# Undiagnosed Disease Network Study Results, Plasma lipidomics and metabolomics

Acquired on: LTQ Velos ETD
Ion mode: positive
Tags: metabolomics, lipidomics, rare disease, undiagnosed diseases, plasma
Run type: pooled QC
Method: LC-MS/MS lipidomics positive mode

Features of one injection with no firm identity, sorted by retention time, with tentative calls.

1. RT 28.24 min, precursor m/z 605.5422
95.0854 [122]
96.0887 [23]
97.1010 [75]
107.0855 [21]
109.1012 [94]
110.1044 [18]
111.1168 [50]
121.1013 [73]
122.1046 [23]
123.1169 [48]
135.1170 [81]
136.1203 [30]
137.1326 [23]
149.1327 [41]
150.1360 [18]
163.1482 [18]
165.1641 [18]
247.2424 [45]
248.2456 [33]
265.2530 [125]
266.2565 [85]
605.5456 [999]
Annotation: By mass alone: 165.1641 C12H21+, 163.1482 C12H19+, 149.1327 C11H17+, 137.1326 C10H17+, 135.1170 C10H15+, 123.1169 C9H15+, 121.1013 C9H13+, 111.1168 C8H15+, 109.1012 C8H13+, 107.0855 C8H11+, 97.1010 C7H13+, 95.0854 C7H11+. Candidate ion formulas, none certain: C39H74O2P+ (75% of fragment height). Top candidate: [M+H]+ of C39H73O2P.

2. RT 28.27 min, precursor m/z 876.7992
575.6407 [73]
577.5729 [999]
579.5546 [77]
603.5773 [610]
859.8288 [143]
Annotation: Composition C55H106NO6+; not identified further. This scan alone may not settle the call.

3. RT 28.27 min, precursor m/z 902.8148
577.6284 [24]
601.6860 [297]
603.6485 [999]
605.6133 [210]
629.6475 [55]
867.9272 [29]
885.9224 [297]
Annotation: Best ion formula, uncertain: C57H108NO6+.

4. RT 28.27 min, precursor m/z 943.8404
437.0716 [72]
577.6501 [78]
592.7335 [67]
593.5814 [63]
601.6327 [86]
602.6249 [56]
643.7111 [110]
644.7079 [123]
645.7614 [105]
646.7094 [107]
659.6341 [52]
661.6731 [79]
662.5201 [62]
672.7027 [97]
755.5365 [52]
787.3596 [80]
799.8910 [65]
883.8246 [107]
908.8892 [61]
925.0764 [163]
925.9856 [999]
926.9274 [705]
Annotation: Best ion formula, uncertain: C59H111N2O6+. Another ion of the same compound would help confirm this.

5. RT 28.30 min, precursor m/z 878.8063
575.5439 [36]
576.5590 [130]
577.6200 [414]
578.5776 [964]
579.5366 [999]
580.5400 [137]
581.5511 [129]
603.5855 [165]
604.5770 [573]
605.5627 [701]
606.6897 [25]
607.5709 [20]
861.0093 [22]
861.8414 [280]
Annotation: Best ion formula, uncertain: C55H106NO6+. What was isolated is the M+2 isotope of that ion.

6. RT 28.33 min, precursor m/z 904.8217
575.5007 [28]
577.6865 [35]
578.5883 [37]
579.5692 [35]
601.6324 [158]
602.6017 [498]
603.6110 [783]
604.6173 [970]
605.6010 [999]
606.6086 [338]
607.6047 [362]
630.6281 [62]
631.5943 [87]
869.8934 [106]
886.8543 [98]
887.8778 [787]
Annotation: Best ion formula, uncertain: C57H108NO6+. What was isolated is the M+2 isotope of that ion.

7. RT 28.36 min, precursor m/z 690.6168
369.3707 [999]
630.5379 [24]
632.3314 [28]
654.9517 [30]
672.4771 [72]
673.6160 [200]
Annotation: Best ion formula, uncertain: C47H80NO2+. This scan alone may not settle the call.

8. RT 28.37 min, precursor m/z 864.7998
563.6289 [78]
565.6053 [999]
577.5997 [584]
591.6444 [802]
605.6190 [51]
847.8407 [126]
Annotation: Best ion formula, uncertain: C54H106NO6+. This scan alone may not settle the call.

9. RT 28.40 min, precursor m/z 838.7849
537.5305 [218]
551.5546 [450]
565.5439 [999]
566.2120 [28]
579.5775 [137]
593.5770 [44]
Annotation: Best ion formula, uncertain: C52H104NO6+. Estimated probability 0.85.

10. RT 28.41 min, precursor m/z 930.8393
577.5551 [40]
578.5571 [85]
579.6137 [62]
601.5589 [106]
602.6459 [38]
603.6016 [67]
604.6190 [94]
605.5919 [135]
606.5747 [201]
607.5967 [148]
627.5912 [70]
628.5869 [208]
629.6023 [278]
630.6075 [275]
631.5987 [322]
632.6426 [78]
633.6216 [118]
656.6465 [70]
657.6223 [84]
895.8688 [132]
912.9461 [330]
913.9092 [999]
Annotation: Composition C59H110NO6+; not identified further. What was isolated is the M+2 isotope of that ion.

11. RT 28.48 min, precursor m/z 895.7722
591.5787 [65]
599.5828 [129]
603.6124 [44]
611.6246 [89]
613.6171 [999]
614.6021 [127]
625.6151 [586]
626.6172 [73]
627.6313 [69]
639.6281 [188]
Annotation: Composition C56H104NaO6+; not identified further. This scan alone may not settle the call.

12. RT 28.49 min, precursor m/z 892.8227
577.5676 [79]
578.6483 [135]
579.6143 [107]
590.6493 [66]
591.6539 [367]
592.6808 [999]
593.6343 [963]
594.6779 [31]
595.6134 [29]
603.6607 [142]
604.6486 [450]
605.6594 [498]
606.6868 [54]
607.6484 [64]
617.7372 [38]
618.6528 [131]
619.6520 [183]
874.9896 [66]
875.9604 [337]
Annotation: Composition C56H108NO6+; not identified further. What was isolated is the M+2 isotope of that ion.

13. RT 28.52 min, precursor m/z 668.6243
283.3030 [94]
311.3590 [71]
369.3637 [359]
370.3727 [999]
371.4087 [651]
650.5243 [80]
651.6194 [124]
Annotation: Best ion formula, uncertain: C45H80NO2+. What was isolated is the M+2 isotope of that ion.

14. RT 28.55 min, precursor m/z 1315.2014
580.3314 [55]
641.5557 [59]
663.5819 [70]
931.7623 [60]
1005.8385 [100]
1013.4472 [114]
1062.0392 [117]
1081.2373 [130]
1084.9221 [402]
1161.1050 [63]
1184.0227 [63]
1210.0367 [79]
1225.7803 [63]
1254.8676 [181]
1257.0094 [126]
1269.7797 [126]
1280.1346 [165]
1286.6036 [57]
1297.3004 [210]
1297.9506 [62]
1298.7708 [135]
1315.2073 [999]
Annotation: Best ion formula, uncertain: C90H156NO4+. Another ion of the same compound would help confirm this.

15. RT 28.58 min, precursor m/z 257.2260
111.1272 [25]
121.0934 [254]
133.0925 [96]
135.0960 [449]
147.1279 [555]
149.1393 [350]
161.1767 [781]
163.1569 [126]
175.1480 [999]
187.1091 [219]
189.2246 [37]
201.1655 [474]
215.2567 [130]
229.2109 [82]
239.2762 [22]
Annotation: Composition C19H29+; not identified further. This scan alone may not settle the call.
